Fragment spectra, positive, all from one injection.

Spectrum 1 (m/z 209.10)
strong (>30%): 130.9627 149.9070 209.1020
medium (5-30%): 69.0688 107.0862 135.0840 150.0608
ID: Likely inorganic or metal-containing ion. This scan alone may not settle the call. tR 16.8 min.

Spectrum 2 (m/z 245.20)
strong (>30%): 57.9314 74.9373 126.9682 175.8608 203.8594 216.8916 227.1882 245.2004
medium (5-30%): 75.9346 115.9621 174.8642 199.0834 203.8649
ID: Likely inorganic or metal-containing ion. tR 16.8 min.

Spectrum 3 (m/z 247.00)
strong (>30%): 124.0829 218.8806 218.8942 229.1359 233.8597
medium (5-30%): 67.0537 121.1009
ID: Likely inorganic or metal-containing ion. This scan alone may not settle the call. tR 16.8 min.

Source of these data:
Organism or sample type: Mus musculus
Instrument: ABI Sciex 5600 TripleTOF
This injection: genotype: Ahr heterozygous (Ahr+/-); material: serum; treatment: none (chow diet); chromatography: Reversed phase; ACQUITY UPLC BEH C18 (100 x 2.1mm,1.7um)
Title: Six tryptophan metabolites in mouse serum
